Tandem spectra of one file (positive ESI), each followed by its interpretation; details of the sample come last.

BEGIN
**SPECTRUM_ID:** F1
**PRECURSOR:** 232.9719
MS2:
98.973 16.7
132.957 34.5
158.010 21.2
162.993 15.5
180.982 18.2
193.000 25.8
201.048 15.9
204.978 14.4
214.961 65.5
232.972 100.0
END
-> Precursor loses H2O to 214.961, CO to 204.978. It comes off at 0.5 min.

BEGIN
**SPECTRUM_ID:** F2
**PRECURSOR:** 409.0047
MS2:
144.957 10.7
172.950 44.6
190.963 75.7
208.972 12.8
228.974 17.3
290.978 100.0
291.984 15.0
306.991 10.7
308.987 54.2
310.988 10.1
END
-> Reads as inorganic or metal-containing ion. It comes off at 0.5 min.

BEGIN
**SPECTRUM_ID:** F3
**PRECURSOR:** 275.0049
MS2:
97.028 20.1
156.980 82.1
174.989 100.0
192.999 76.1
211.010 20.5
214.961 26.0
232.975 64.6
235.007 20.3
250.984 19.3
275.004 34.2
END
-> Reads as metal adduct ion. A better scan would help confirm this. It comes off at 0.5 min.

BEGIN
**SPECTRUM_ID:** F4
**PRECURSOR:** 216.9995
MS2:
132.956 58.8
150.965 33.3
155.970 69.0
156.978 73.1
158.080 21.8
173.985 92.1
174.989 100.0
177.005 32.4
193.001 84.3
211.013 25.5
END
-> Precursor loses C2H2O to 174.989, C2H4O2 to 156.978. It comes off at 0.6 min.

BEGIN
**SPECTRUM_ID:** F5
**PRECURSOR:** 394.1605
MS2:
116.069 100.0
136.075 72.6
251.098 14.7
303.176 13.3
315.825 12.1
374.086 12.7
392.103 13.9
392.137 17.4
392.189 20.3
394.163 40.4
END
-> Likely formula C18H23N3O7 ([M+H]+, ion C18H24N3O7+). It comes off at 1.8 min.
Ranked candidates for C18H23N3O7 [M+H]+: Asp-Tyr-Pro, NC(CC(=O)O)C(=O)NC(Cc1ccc(O)cc1)C(=O)N1CCCC1C(=O)O, p=22% | Tyr-Asp-Pro, NC(Cc1ccc(O)cc1)C(=O)NC(CC(=O)O)C(=O)N1CCCC1C(=O)O, p=22% | other, p=56%
Annotated peaks: m/z 116.069 C5H10NO2+ | m/z 136.075 C8H10NO+ | m/z 394.163 C18H24N3O7+ precursor

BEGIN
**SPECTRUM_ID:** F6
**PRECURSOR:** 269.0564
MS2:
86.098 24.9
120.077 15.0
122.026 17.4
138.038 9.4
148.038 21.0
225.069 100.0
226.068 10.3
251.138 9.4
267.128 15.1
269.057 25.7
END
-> Formula candidates: C9H12F3N2O2S+ 0.15; C11H13N2O4S+ 0.12. Low-mass fragments fit 86.098 C5H12N+. Commonly read as 86.098 (leucine or isoleucine immonium), though other structures fit. It comes off at 1.9 min.

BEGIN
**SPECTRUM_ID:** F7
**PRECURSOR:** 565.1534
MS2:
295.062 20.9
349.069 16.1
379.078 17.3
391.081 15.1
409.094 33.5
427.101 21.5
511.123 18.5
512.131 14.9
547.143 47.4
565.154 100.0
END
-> Formula candidates: C21H29N2O16+ 0.09. Precursor loses H2O to 547.143, 3 H2O to 511.123. It comes off at 2.6 min.

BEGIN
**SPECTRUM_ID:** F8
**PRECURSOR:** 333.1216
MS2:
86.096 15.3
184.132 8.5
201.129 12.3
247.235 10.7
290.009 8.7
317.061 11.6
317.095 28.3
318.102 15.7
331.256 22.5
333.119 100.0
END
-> Best ion formula, uncertain: C20H17N2O3+. A better scan would help confirm this. It comes off at 2.8 min.

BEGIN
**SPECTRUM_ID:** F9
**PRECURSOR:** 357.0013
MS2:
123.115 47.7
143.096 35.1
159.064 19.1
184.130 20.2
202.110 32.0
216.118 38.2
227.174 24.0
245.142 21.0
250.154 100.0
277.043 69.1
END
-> Precursor loses SO3 to 277.043. It comes off at 3.1 min.

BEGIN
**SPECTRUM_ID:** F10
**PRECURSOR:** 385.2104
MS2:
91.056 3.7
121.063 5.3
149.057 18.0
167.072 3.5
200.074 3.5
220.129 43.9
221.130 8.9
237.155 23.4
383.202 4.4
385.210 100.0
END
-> Best ion formula, uncertain: C22H29N2O4+. A better scan would help confirm this. It comes off at 3.6 min.

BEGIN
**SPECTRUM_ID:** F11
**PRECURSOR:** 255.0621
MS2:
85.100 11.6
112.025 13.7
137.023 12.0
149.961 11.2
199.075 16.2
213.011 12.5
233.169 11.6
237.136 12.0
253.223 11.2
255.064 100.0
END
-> Best ion formula, uncertain: C15H11O4+. A better scan would help confirm this. It comes off at 3.8 min.

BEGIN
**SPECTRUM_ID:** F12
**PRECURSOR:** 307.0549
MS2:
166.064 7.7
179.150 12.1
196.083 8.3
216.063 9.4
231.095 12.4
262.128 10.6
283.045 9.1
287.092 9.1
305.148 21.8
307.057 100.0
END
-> Best ion formula, uncertain: C16H12NaO5+. This ion alone may not settle the call. It comes off at 3.9 min.

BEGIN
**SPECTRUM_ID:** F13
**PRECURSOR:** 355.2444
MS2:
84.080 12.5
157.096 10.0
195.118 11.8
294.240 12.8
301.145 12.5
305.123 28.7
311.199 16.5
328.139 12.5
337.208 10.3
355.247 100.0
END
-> Low-mass fragments fit 84.080 C5H10N+. Commonly read as 84.080 (lysine or pipecolate immonium), though other structures fit. It comes off at 4.8 min.

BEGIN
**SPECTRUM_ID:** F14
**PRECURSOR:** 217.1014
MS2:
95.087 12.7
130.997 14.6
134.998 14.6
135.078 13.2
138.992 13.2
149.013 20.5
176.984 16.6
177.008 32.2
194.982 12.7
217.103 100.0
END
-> Low-mass fragments fit 95.087 C7H11+. It comes off at 5.4 min.

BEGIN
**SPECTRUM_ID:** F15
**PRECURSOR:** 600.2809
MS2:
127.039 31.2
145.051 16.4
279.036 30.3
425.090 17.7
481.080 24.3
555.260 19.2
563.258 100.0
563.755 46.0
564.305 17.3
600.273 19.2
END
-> Precursor loses HCl to 564.305, CH3NO to 555.260. It comes off at 6.3 min.

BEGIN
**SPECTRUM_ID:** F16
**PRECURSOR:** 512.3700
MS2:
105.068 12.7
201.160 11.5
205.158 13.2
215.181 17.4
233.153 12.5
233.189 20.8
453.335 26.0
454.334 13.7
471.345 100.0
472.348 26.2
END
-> Formula candidates: C27H50N3O6+ 0.15. It comes off at 6.4 min.

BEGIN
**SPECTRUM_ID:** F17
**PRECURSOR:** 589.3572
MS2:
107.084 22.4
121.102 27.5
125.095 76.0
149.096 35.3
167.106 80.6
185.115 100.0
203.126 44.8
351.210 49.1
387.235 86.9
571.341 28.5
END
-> Low-mass fragments fit 121.102 C9H13+. It comes off at 6.7 min.

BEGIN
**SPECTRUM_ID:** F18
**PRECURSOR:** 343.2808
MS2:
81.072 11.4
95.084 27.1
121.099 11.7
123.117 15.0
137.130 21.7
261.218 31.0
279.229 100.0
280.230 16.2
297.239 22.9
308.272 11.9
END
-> Precursor loses C2H6O to 297.239. It comes off at 7.9 min.

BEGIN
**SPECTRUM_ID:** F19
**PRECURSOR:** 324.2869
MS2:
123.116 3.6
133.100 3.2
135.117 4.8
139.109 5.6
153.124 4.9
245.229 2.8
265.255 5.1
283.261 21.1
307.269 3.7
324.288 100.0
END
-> The ion is C20H38NO2+. A better scan would help confirm this. It comes off at 8.5 min.
Annotated peaks: m/z 123.116 C9H15+ | m/z 133.100 C10H13+ | m/z 135.117 C10H15+ | m/z 245.229 C18H29+ (C2H9NO2 lost) | m/z 265.255 C18H33O+ (C2H5NO lost) | m/z 283.261 C18H35O2+ (C2H3N lost) | m/z 324.288 C20H38NO2+ precursor

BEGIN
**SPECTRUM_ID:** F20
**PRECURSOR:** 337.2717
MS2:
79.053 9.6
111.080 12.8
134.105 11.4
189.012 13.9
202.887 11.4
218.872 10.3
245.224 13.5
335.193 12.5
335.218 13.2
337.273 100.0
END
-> The ion is C21H37O3+. A better scan would help confirm this. It comes off at 9.1 min.

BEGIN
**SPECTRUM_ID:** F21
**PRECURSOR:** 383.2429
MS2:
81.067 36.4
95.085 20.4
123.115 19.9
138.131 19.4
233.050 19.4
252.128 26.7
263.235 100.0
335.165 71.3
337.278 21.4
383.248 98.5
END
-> No annotation. It comes off at 9.1 min.

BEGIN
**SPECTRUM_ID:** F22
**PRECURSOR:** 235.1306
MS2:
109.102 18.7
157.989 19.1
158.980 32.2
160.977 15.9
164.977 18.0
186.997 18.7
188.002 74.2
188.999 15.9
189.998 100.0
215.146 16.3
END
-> Low-mass fragments fit 109.102 C8H13+. It comes off at 9.6 min.

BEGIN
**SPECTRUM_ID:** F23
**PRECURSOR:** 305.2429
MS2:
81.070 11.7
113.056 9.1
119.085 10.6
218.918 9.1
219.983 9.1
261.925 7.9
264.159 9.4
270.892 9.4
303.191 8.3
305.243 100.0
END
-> The ion is C18H34NaO2+. This ion alone may not settle the call. It comes off at 10.5 min.

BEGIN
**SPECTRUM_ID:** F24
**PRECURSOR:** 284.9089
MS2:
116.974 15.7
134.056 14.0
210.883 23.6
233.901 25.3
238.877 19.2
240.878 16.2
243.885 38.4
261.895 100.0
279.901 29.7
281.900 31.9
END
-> Unknown. It comes off at 12.1 min.

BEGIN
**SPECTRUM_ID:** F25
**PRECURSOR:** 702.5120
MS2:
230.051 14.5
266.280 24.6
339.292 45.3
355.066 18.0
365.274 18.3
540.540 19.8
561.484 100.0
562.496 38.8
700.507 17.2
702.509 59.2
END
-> Best ion formula, uncertain: C38H73NO8P+. It comes off at 12.9 min.
Annotated peaks: m/z 561.484 C36H65O4+ | m/z 562.496 C32H69NO4P+

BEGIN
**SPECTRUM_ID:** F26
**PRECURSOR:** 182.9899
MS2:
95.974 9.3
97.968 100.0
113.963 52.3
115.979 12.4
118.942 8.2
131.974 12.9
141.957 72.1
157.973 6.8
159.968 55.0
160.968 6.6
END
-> Reads as inorganic or metal-containing ion. It comes off at 15.0 min.

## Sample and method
Organism: Mus musculus
Mass spectrometer: maXis
Preparation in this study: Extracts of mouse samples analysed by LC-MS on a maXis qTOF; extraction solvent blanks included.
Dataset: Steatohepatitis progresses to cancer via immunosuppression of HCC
Keywords: HCC, NAFLD, NASH
Repository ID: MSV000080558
